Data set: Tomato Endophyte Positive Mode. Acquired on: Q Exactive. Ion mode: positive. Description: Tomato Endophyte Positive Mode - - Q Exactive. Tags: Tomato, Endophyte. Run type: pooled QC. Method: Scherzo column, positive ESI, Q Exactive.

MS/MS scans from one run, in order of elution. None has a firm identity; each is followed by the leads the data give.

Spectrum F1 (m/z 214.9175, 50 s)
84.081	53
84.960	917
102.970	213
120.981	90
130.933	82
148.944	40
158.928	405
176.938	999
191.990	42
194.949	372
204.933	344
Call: Reads as inorganic or metal-containing ion.

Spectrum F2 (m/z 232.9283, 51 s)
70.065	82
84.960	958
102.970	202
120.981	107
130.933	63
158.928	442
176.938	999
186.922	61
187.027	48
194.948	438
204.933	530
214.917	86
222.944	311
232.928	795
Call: Reads as inorganic or metal-containing ion.

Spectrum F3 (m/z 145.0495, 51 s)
71.049	276	C4H7O+ loss of C2H2O3
72.081	147
81.034	105	C5H5O+ loss of CH2O2 + H2O
84.960	80
85.028	95	C4H5O2+ loss of C2H4O2
86.096	62
99.044	999	C5H7O2+ loss of CH2O2
100.024	55
105.003	56
118.035	58
122.019	89
127.039	216	C6H7O3+ loss of H2O
128.019	126
145.049	161	C6H9O4+ (precursor)
Call: The ion is C6H9O4+. This scan alone may not settle the call.

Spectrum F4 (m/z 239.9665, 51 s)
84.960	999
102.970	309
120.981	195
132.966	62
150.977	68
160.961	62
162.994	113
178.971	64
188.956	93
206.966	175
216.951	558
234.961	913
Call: Reads as inorganic or metal-containing ion.

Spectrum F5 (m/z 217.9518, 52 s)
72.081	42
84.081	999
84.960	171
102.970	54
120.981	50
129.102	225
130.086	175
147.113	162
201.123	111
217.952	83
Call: Reads as inorganic or metal-containing ion. This scan alone may not settle the call.

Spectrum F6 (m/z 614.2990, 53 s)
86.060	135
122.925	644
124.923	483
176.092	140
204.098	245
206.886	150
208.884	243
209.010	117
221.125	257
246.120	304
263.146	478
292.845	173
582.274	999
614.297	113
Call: Neutral losses: CH4O to 582.274. Fragments with one fitting formula: 86.060 C4H8NO+. No formula scored well. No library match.

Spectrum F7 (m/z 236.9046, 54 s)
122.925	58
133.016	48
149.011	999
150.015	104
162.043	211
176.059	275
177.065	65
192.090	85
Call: Reads as inorganic or metal-containing ion. This scan alone may not settle the call.

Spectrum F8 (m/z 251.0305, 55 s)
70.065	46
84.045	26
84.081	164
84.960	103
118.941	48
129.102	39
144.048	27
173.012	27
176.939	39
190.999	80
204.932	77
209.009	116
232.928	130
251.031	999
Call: No formula scored well. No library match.

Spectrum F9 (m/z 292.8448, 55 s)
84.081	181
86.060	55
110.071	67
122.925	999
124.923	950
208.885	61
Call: Reads as inorganic or metal-containing ion.

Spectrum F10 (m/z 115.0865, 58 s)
70.065	999	C4H8N+ loss of CH3NO
74.938	95
87.008	61
87.044	95
88.968	66
92.948	78
97.076	70	C5H9N2+ loss of H2O
115.087	187	C5H11N2O+ (precursor)
Call: The ion is C5H11N2O+. Likely class: Carboxylic acids and derivatives. This scan alone may not settle the call.
Possible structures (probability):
- 3-aminopiperidin-2-one, NC1CCCNC1=O as [M+H]+ 0.42
- Ornithine, NCCCC(N)C(=O)O as [M+H-H2O]+ 0.16
- not listed 0.42

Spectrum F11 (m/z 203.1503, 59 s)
70.065	802	C4H8N+
71.061	193	C3H7N2+
84.081	86	C5H10N+
88.087	455	C3H10N3+
100.024	87
112.112	75	C7H14N+ loss of CH5N3O2
115.087	90	C5H11N2O+ loss of C3H8N2O
116.071	570	C5H10NO2+ loss of C3H9N3
133.097	57	C5H13N2O2+ loss of C3H6N2
148.977	59
158.093	73	C6H12N3O2+ loss of C2H7N
158.129	341	C7H16N3O+ loss of CH3NO
172.108	96	C7H14N3O2+ loss of CH5N
203.150	999	C8H19N4O2+ (precursor)
Call: [M+H]+ of C8H18N4O2; best candidate, uncertain: Symmetric dimethylarginine, CN=C(NC)NCCCC(N)C(=O)O.
Possible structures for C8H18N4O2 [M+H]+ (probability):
- Symmetric dimethylarginine, CN=C(NC)NCCCC(N)C(=O)O 0.51
- N,N-dimethylarginine, [H]N=C(NCCCC(N)C(=O)O)N(C)C 0.12
- not listed 0.37

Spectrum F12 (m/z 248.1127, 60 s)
74.060	978	C3H8NO+
84.045	636	C4H6NO+
84.081	567	C5H10N+
87.055	178
98.060	206	C5H8NO+
118.086	218	C5H12NO2+
119.082	181
130.050	999	C5H8NO3+
131.129	155
147.076	991
170.045	391	C7H8NO4+ loss of C3H10O2
213.087	163
231.098	199
248.115	360	C10H18NO6+ (precursor)
Call: Ion formula probably C10H18NO6+.

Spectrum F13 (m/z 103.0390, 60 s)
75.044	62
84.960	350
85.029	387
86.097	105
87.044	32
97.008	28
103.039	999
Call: Neutral losses: H2O to 85.029, CO to 75.044. Fragments with one fitting formula: 87.044 C4H7O2+, 85.029 C4H5O2+, 75.044 C3H7O2+. No formula scored well. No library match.

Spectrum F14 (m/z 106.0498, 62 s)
70.029	106	C3H4NO+ loss of 2 H2O
88.039	999	C3H6NO2+ loss of H2O
106.050	255	C3H8NO3+ (precursor)
Call: [M+H]+ of C3H7NO3, probably SERINE, NC(CO)C(=O)O. Likely class: Carboxylic acids and derivatives.
Possible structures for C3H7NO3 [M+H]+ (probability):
- SERINE, NC(CO)C(=O)O 0.75
- not listed 0.25

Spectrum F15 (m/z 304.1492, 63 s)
70.064	100	C4H8N+
84.080	126	C5H10N+
86.059	64	C4H8NO+
114.055	338	C5H8NO2+ (piece *CN1CCC1C(=O)O)
124.076	49	C7H10NO+
124.112	77	C8H14N+
129.102	62	C6H13N2O+
141.102	89	C7H13N2O+
142.086	51	C7H12NO2+
142.123	240	C8H16NO+
160.028	51
185.092	999	C8H13N2O3+
203.034	83
286.139	412	C12H20N3O5+ loss of H2O
Call: [M+H]+ of C12H21N3O6, probably Nicotianamine, NC(CCNC(CCN1CCC1C(=O)O)C(=O)O)C(=O)O. Likely class: Carboxylic acids and derivatives.
Possible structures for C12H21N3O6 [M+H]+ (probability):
- Nicotianamine, NC(CCNC(CCN1CCC1C(=O)O)C(=O)O)C(=O)O 0.73
- not listed 0.27

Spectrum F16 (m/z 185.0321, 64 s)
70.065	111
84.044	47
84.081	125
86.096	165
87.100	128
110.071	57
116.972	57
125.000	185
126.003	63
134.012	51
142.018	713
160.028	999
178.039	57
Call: Ion formula probably C5H10KN2O3+. Another ion of the same compound would help confirm this. Some main peaks are unassigned, so the spectrum may be mixed.

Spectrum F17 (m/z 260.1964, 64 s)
70.065	490	C4H8N+
84.081	999	C5H10N+
86.060	87	C4H8NO+
86.096	773	C5H12N+
101.107	70	C5H13N2+
112.087	73	C5H10N3+
129.102	769	C6H13N2O+
130.086	785	C6H12NO2+
147.113	891	C6H15N2O2+
160.028	57
203.034	62
242.186	104	C12H24N3O2+ loss of H2O
243.145	93
260.197	567	C12H26N3O3+ (precursor)
Call: C12H26N3O3+; most likely C12H25N3O3 as [M+H]+. No structure assigned. Likely class: Carboxylic acids and derivatives.
Possible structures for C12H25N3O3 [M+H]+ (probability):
- isoleucyl-lysine, CCC(C)C(N)C(=O)NC(CCCCN)C(=O)O 0.20
- leucyllysine, CC(C)CC(N)C(=O)NC(CCCCN)C(=O)O 0.12
- not listed 0.68

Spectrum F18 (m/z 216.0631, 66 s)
70.065	218	C4H8N+
97.028	999	C5H5O2+
98.984	726	H4O4P+
112.039	632	C5H6NO2+
122.060	228
129.102	206
131.950	327
143.058	549
149.961	333
168.066	205
170.081	480
173.021	396	C3H10O6P+ loss of C2H5N
198.052	360	C5H13NO5P+ loss of H2O
216.063	243	C5H15NO6P+ (precursor)
Call: [M+H]+ of C5H14NO6P, probably glycerol-3-phosphoethanolamine, NCCOP(=O)(O)OCC(O)CO. This scan alone may not settle the call.
Possible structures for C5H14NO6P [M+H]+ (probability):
- glycerol-3-phosphoethanolamine, NCCOP(=O)(O)OCC(O)CO 0.85
- not listed 0.15

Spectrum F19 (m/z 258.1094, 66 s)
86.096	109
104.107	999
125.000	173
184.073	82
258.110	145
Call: Fragments with one fitting formula: 104.107 C5H14NO+, 86.096 C5H12N+. Candidate ion formulas, none certain: C8H21NO6P+ (score 0.37, explains 96%); C10H21KNO4+ (score 0.24, explains 96%). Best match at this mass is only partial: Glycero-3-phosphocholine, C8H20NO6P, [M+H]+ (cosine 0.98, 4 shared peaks).

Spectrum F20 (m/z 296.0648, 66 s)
86.096	157	C5H12N+
104.107	999	C5H14NO+ choline
131.950	85
144.959	59
149.961	41
173.961	97
236.991	303	C5H11KO6P+ (piece *CCOP(=O)([O-])OCC(O)CO)
278.008	79
296.065	258	C8H20KNO6P+ (precursor)
Call: [M+K]+ of C8H20NO6P, probably Glycero-3-phosphocholine, C[N+](C)(C)CCOP(=O)([O-])OCC(O)CO. Another ion of the same compound would help confirm this.

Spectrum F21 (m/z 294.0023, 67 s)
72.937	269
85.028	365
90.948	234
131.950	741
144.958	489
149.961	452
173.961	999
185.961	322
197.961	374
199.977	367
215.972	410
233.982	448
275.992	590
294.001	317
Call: Reads as inorganic or metal-containing ion.

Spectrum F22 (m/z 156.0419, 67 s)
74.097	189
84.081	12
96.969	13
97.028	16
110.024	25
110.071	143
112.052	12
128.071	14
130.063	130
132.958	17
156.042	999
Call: Ion formula probably C5H11KNO2+. Another ion of the same compound would help confirm this.

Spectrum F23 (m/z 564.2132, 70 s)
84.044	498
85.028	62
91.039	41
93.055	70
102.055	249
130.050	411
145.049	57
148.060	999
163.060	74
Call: Fragments with one fitting formula: 130.050 C5H8NO3+, 102.055 C4H8NO2+, 93.055 C3H9O3+, 85.028 C4H5O2+, 84.044 C4H6NO+. No formula scored well. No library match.

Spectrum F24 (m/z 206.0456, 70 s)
86.096	243	C5H12N+
126.089	43	C5H13NNaO+ (piece *OCC[N+](C)(C)C)
146.972	538	C2H4NaO4S+ loss of C3H9N
206.046	999	C5H13NNaO4S+ (precursor)
Call: [M+Na]+ of C5H13NO4S, probably choline sulfate, C[N+](C)(C)CCOS(=O)(=O)[O-]. Likely class: Organic sulfuric acids and derivatives.
Possible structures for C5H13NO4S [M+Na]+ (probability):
- choline sulfate, C[N+](C)(C)CCOS(=O)(=O)[O-] 0.80
- not listed 0.20

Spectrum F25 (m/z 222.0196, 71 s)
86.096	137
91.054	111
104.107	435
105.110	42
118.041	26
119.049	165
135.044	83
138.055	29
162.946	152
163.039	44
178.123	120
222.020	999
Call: Ion formula probably C5H13KNO4S+. This scan alone may not settle the call.

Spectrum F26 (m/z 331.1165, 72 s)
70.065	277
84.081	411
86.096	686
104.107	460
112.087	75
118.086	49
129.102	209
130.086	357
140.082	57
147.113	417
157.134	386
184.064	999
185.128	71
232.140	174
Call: Fragments with one fitting formula: 147.113 C6H15N2O2+, 112.087 C5H10N3+, 104.107 C5H14NO+, 86.096 C5H12N+, 84.081 C5H10N+, 70.065 C4H8N+. No formula scored well. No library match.

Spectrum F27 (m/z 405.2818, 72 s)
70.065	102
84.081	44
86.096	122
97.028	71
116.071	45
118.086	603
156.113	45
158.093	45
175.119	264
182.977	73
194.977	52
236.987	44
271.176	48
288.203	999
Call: Fragments with one fitting formula: 118.086 C5H12NO2+, 97.028 C5H5O2+, 86.096 C5H12N+, 70.065 C4H8N+. No formula scored well. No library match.

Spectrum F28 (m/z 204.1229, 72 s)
84.045	148	C4H6NO+
85.028	999	C4H5O2+
96.044	97	C5H6NO+
97.028	82	C5H5O2+
98.060	44	C5H8NO+
114.055	59	C5H8NO2+ loss of C4H10O2
126.055	198	C6H8NO2+ loss of C3H10O2
138.055	313	C7H8NO2+ loss of C2H10O2
144.066	94	C6H10NO3+ loss of C3H8O
145.050	112	C6H9O4+ loss of C3H9N
168.066	46
204.123	277	C9H18NO4+ (precursor)
Call: [M]+ of C9H18NO4; a weak lead is Acetylcarnitine, CC(=O)OC(CC(=O)O)C[N+](C)(C)C or something close to it. Likely class: Fatty Acyls.
Possible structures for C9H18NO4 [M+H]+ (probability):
- Acetylcarnitine, CC(=O)OC(CC(=O)O)C[N+](C)(C)C 0.30
- not listed 0.70

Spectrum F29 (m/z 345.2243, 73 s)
70.065	55	C4H8N+
112.099	110
118.086	999	C5H12NO2+
141.102	51	C7H13N2O+
169.097	208	C8H13N2O2+
228.146	529	C9H18N5O2+
302.019	48
Call: C14H29N6O4+; most likely C14H28N6O4 as [M+H]+. No structure assigned. This scan alone may not settle the call.
